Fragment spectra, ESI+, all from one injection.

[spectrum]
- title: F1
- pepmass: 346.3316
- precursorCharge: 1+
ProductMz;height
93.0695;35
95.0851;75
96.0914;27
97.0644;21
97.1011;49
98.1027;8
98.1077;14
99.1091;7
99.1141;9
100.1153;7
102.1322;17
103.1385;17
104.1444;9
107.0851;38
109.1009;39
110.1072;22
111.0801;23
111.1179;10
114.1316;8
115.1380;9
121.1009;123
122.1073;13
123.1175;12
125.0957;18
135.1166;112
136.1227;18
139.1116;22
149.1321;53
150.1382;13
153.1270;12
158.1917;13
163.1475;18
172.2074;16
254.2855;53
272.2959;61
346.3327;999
Low-mass fragments fit 139.1116 C9H15O+, 135.1166 C10H15+, 125.0957 C8H13O+, 121.1009 C9H13+, 111.0801 C7H11O+, 109.1009 C8H13+, 107.0851 C8H11+, 97.1011 C7H13+, 97.0644 C6H9O+, 95.0851 C7H11+, 93.0695 C7H9+. Formula candidates: C20H44NO3+ (score 0.21, explains 69%). Retention time: 22.8 min.

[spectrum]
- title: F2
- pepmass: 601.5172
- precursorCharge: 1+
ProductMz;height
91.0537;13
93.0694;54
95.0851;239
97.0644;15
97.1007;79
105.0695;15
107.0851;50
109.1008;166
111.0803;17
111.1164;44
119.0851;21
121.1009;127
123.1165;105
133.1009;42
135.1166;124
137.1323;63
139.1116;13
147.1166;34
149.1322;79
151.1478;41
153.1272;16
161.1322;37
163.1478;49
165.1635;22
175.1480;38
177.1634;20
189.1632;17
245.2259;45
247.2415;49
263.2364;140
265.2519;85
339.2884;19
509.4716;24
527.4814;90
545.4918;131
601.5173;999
Best ion formula, uncertain: C39H69O4+. Retention time: 22.5 min.
Peaks: 601.5173: C39H69O4+ precursor; 545.4918: C36H65O3+ (C3H4O lost); 527.4814: C36H63O2+ (C3H6O2 lost); 509.4716: C36H61O+ (C3H8O3 lost); 339.2884: C21H39O3+; 265.2519: C18H33O+; 263.2364: C18H31O+; 247.2415: C18H31+; 245.2259: C18H29+; 189.1632: C14H21+; 177.1634: C13H21+; 175.1480: C13H19+; 165.1635: C12H21+; 163.1478: C12H19+; 161.1322: C12H17+; 153.1272: C10H17O+; 151.1478: C11H19+; 149.1322: C11H17+; 147.1166: C11H15+; 139.1116: C9H15O+; 137.1323: C10H17+; 135.1166: C10H15+; 133.1009: C10H13+; 123.1165: C9H15+; 121.1009: C9H13+; 119.0851: C9H11+; 111.1164: C8H15+; 111.0803: C7H11O+; 109.1008: C8H13+; 107.0851: C8H11+; 105.0695: C8H9+; 97.1007: C7H13+; 97.0644: C6H9O+; 95.0851: C7H11+; 93.0694: C7H9+; 91.0537: C7H7+

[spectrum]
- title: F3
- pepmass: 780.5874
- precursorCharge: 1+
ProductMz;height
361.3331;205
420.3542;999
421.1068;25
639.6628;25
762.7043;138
Best ion formula, uncertain: C45H83NO7P+. Retention time: 23.1 min.

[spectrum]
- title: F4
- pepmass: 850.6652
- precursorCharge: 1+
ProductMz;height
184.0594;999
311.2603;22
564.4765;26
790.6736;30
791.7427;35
Tentatively the lipid PC 42:3 (C50H94NO8P, [M+H-H2O]+). A better scan would help confirm this. Retention time: 22.9 min.
Peaks: 184.0594: C8H10NO4+

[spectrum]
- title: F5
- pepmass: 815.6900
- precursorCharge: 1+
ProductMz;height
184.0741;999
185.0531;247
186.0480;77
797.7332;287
Best ion formula, uncertain: C47H94N2O6P+. The selected precursor is its M+2 isotope peak. Retention time: 23.5 min.

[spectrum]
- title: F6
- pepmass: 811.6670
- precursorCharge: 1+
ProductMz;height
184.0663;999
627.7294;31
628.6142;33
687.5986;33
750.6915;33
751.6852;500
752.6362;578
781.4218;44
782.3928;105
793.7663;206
Best ion formula, uncertain: C47H92N2O6P+. Retention time: 22.7 min.

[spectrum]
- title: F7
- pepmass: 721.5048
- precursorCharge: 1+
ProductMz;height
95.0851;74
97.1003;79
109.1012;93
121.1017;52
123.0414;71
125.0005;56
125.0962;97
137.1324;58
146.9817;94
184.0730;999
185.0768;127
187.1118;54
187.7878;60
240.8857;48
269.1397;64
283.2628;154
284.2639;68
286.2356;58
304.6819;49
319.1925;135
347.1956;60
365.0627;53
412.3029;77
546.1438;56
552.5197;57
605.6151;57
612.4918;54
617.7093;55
Low-mass fragments fit 137.1324 C10H17+, 125.0962 C8H13O+, 109.1012 C8H13+, 97.1003 C7H13+, 95.0851 C7H11+. Retention time: 22.6 min.

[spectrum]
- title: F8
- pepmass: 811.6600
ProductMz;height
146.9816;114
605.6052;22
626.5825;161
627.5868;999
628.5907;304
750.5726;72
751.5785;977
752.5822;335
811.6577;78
Best ion formula, uncertain: C45H93N2NaO6P+. A better scan would help confirm this. Retention time: 23.4 min.

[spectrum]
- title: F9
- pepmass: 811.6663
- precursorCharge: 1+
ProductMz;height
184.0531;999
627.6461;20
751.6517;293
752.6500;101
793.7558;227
Best ion formula, uncertain: C47H92N2O6P+. A better scan would help confirm this. Retention time: 22.5 min.

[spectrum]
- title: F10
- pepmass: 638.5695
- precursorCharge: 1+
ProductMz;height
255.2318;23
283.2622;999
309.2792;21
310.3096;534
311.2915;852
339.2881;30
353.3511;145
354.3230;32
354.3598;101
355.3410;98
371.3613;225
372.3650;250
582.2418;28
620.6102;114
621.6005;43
The ion is C39H76NO5+. A better scan would help confirm this. Retention time: 23.4 min.

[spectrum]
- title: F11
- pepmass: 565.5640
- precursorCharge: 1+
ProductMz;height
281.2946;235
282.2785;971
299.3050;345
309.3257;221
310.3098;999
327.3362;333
Likely N-[2-(hexadecanoylamino)ethyl]octadecanamide, CCCCCCCCCCCCCCCCCC(=O)NCCNC(=O)CCCCCCCCCCCCCCC or a close isomer (C36H72N2O2, [M+H]+). Likely class: Fatty Acyls. Retention time: 22.9 min.
Peaks: 327.3362: C20H43N2O+; 310.3098: C20H40NO+; 309.3257: C20H41N2+; 299.3050: C18H39N2O+; 282.2785: C18H36NO+; 281.2946: C18H37N2+
Candidates for C36H72N2O2 [M+H]+, with the chance of each: 0.73 N-[2-(hexadecanoylamino)ethyl]octadecanamide, CCCCCCCCCCCCCCCCCC(=O)NCCNC(=O)CCCCCCCCCCCCCCC; 0.27 something else

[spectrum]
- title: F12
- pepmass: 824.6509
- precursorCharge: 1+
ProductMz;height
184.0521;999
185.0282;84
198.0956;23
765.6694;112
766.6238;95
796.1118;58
Ion C48H91NO7P+, likely [M+H]+ of C48H90NO7P; structure open. Likely class: Glycerophospholipids. A better scan would help confirm this. Retention time: 23.0 min.

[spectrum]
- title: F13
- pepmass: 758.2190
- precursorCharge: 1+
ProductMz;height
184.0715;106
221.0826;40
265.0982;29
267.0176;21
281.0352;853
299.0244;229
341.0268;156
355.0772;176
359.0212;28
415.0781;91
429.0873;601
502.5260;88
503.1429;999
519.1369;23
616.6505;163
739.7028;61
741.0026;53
Reads as siloxane background ion. A better scan would help confirm this. Retention time: 22.8 min.

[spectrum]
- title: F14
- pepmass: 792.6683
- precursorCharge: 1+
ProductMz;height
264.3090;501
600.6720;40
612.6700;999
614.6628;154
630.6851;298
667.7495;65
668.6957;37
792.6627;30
The ion is C48H90NO7+. A better scan would help confirm this. Retention time: 23.5 min.

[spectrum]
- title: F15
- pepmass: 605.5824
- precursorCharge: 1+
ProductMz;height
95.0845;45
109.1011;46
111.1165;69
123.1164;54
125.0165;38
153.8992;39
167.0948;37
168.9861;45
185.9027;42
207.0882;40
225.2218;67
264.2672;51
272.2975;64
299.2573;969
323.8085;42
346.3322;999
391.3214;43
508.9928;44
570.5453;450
Reads as inorganic or metal-containing ion. A better scan would help confirm this. Retention time: 22.7 min.

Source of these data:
Sample origin: Homo sapiens
MS platform: LTQ Velos ETD
Material: blood plasma
Method: LC-MS/MS lipidomics, positive mode
Dataset: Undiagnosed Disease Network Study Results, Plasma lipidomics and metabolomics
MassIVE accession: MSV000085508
